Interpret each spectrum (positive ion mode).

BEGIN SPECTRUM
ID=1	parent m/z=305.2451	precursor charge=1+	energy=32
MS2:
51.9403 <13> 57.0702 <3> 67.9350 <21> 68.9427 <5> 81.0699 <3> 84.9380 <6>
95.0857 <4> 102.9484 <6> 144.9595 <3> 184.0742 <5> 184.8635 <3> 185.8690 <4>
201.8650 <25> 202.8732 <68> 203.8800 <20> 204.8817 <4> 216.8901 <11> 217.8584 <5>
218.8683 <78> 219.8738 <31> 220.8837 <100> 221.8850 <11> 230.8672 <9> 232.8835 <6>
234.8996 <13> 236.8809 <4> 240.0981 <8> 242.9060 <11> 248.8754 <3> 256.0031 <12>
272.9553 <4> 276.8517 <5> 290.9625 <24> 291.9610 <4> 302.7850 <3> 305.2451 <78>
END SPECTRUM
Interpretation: The ion is C18H34NaO2+. Another ion of the same compound would help confirm this. Much of the strong signal is not assigned to this ion. The spectrum may be mixed. It comes off at 967 s.

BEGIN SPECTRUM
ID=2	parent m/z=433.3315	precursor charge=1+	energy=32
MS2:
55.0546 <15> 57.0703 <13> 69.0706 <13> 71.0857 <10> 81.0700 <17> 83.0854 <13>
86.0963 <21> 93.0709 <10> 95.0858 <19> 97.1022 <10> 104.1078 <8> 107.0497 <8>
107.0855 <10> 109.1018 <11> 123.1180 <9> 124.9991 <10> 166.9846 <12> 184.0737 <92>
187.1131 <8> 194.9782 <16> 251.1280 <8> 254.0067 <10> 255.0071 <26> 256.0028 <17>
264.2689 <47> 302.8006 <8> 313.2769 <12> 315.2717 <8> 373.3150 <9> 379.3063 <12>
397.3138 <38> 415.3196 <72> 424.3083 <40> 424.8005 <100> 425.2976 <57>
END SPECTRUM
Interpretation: By mass alone: 109.1018 C8H13+, 107.0855 C8H11+, 107.0497 C7H7O+, 95.0858 C7H11+, 86.0963 C5H12N+, 83.0854 C6H11+, 81.0700 C6H9+, 71.0857 C5H11+, 57.0703 C4H9+, 55.0546 C4H7+. No confident formula. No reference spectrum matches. It comes off at 968 s.

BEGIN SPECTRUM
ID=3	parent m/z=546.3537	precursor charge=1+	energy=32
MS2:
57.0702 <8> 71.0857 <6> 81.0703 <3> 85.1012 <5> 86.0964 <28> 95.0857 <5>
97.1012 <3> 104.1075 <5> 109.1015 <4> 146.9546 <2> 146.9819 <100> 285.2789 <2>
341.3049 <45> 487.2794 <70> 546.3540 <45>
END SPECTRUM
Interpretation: C26H54NNaO7P+; most likely C26H54NO7P as [M+Na]+. No structure assigned. Class: Glycerophospholipids. It comes off at 968 s.
Fragment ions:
  57.0702: C4H9+
  71.0857: C5H11+
  85.1012: C6H13+
  86.0964: C5H12N+
  95.0857: C7H11+
  104.1075: C5H14NO+
  146.9819: C2H5NaO4P+
  341.3049: C21H41O3+
  487.2794: C23H45NaO7P+ (C3H9N lost)
  546.3540: precursor

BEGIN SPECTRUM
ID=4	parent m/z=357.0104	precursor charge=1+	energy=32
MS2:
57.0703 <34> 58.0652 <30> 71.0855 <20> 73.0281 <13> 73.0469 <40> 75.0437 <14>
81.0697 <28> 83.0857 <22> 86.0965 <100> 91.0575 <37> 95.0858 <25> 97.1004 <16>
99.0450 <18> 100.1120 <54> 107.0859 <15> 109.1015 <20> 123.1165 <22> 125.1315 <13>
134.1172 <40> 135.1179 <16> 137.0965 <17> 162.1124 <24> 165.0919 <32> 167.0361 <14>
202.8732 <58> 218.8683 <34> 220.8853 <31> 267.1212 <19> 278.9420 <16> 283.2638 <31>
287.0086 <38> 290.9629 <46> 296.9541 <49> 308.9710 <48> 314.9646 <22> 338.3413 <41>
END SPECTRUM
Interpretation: Likely inorganic or metal-containing ion. A better scan would help confirm this. It comes off at 962 s.

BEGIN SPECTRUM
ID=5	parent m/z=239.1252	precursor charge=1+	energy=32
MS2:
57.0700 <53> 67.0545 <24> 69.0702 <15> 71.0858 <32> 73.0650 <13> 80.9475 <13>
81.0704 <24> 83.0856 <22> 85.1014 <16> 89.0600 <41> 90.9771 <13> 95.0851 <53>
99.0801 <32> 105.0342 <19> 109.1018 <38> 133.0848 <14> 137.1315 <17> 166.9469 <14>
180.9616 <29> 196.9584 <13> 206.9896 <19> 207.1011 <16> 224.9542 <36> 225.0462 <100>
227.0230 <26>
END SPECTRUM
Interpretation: Ion formula probably C11H20NaO4+. The spectrum may be mixed. It comes off at 968 s.
Fragment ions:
  57.0700: C4H9+
  67.0545: C5H7+
  69.0702: C5H9+
  71.0858: C5H11+
  73.0650: C4H9O+
  81.0704: C6H9+
  83.0856: C6H11+
  85.1014: C6H13+
  89.0600: C4H9O2+
  95.0851: C7H11+
  99.0801: C6H11O+
  105.0342: C7H5O+
  109.1018: C8H13+

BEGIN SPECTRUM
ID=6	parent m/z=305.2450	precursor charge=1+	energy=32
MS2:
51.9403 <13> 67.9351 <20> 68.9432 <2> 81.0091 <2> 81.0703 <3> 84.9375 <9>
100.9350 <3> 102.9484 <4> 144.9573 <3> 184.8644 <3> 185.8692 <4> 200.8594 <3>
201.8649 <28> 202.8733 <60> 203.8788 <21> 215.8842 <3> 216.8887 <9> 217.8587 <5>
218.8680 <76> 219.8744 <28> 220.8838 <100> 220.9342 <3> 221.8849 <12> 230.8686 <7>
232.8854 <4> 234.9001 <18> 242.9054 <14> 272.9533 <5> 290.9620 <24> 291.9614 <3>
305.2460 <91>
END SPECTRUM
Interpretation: The ion is C18H34NaO2+. Another ion of the same compound would help confirm this. Much of the strong signal is not assigned to this ion. The spectrum may be mixed. It comes off at 963 s.

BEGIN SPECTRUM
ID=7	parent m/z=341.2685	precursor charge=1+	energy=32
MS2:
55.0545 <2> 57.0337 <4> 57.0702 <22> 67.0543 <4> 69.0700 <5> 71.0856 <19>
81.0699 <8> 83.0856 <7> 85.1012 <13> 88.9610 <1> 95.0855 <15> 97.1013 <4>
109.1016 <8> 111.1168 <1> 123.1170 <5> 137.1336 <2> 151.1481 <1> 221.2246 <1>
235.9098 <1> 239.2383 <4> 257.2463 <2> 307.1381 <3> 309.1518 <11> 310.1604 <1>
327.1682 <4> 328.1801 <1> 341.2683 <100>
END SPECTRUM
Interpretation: Ion formula probably C20H37O4+. The call may need more than this one scan. It comes off at 964 s.
Fragment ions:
  55.0545: C4H7+
  57.0337: C3H5O+
  57.0702: C4H9+
  67.0543: C5H7+
  69.0700: C5H9+
  71.0856: C5H11+
  81.0699: C6H9+
  83.0856: C6H11+
  85.1012: C6H13+
  95.0855: C7H11+
  97.1013: C7H13+
  109.1016: C8H13+
  111.1168: C8H15+
  123.1170: C9H15+
  137.1336: C10H17+
  151.1481: C11H19+
  341.2683: precursor

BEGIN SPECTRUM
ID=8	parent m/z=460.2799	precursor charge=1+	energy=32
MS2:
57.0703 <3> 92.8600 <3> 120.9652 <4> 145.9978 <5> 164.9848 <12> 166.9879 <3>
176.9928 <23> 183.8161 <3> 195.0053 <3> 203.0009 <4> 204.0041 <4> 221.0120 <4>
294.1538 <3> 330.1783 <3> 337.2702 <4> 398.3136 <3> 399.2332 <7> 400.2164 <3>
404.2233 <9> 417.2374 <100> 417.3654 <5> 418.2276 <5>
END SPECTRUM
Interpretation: Likely the lipid LPE O-16:1 (C21H44NO6P, [M+Na]+). Another ion of the same compound would help confirm this. The spectrum may be mixed. It comes off at 963 s.
Fragment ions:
  145.9978: C2H6NNaO3P+
  176.9928: C3H7NaO5P+
  204.0041: C4H8NNaO5P+
  417.2374: C19H39NaO6P+ (C2H5N lost)

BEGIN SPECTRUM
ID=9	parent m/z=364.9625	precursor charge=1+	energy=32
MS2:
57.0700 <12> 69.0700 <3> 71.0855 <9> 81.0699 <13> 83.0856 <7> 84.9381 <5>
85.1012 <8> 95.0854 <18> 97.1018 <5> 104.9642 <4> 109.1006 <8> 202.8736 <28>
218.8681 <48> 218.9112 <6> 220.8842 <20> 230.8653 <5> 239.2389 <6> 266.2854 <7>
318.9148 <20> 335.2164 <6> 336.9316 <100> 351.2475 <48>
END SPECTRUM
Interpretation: Likely inorganic or metal-containing ion. A better scan would help confirm this. The spectrum may be mixed. It comes off at 962 s.

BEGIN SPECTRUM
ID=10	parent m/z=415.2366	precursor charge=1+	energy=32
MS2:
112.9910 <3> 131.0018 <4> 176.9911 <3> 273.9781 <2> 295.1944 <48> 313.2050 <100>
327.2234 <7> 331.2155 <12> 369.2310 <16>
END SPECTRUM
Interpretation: Losses from the precursor: CH2O2 to 369.2310. Tentative formulas, best first: C18H41O6P2+ (76% of fragment height). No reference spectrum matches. It comes off at 963 s.

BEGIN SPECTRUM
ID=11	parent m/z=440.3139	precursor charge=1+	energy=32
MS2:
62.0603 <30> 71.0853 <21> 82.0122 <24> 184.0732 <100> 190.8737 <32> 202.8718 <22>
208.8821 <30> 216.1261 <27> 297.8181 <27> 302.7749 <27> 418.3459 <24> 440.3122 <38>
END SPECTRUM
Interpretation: Ion formula probably C21H47NO6P+. It comes off at 967 s.

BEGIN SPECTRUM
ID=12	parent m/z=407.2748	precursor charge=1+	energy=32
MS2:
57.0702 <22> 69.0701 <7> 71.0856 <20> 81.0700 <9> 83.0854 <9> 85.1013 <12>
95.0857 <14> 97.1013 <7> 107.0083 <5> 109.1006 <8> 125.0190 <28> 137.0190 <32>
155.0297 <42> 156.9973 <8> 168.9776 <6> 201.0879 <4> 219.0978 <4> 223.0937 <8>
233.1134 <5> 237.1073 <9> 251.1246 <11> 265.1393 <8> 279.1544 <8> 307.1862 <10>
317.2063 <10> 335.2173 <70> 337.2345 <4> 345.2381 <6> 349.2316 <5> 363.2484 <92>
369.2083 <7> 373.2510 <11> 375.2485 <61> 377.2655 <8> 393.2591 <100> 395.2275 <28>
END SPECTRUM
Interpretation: Losses from the precursor: CH4O to 375.2485. By mass alone: 97.1013 C7H13+, 95.0857 C7H11+, 85.1013 C6H13+, 83.0854 C6H11+, 81.0700 C6H9+, 71.0856 C5H11+, 69.0701 C5H9+, 57.0702 C4H9+. Tentative formulas, best first: C19H39N2O7+ (86% of fragment height). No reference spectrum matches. It comes off at 964 s.

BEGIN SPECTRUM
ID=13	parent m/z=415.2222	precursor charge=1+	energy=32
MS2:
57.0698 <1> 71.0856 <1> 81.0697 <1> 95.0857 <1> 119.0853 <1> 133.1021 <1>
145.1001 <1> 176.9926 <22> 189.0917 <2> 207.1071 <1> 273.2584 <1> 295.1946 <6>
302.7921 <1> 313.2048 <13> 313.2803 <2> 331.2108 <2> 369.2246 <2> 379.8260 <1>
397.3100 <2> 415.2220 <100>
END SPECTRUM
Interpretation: [M+Na]+ of C19H37O6P; a weak lead is CPA(16:0/0:0), CCCCCCCCCCCCCCCC(=O)OCC1COP(=O)(O)O1 or something close to it. A better scan would help confirm this. The spectrum may be mixed. It comes off at 966 s.
Chance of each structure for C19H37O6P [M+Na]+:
  CPA(16:0/0:0), CCCCCCCCCCCCCCCC(=O)OCC1COP(=O)(O)O1 0.54
  something else 0.46
Fragment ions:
  57.0698: C4H9+
  71.0856: C5H11+
  81.0697: C6H9+
  95.0857: C7H11+
  119.0853: C9H11+
  133.1021: C10H13+
  176.9926: C3H7NaO5P+
  189.0917: C12H13O2+
  415.2220: precursor

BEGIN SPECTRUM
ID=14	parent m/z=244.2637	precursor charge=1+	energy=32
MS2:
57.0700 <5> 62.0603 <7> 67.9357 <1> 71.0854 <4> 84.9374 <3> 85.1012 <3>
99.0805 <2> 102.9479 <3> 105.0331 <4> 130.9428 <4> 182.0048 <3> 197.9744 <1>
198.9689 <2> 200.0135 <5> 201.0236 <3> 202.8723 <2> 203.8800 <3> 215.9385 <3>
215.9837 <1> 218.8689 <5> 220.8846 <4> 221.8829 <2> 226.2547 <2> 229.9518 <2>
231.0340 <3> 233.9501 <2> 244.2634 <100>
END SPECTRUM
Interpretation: C15H34NO+; most likely C15H33NO as [M+H]+. No structure assigned. It comes off at 966 s.

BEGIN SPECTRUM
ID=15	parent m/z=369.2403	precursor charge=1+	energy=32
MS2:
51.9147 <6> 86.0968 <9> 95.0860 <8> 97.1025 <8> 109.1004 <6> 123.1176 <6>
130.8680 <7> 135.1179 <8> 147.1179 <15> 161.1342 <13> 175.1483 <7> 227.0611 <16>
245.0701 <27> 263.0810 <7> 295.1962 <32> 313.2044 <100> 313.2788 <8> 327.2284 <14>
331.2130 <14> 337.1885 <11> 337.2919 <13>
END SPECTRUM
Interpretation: Ion formula probably C22H34NaO3+. A better scan would help confirm this. It comes off at 965 s.

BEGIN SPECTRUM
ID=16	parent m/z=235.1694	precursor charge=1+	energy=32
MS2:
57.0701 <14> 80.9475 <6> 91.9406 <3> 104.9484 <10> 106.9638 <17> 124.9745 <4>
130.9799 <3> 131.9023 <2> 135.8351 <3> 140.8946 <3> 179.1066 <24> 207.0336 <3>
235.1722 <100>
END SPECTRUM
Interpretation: Losses from the precursor: C4H8 to 179.1066. By mass alone: 57.0701 C4H9+. No confident formula. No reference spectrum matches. The spectrum may be mixed. It comes off at 962 s.

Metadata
Acquired on: Thermo Q Exactive HF-X Orbitrap
Study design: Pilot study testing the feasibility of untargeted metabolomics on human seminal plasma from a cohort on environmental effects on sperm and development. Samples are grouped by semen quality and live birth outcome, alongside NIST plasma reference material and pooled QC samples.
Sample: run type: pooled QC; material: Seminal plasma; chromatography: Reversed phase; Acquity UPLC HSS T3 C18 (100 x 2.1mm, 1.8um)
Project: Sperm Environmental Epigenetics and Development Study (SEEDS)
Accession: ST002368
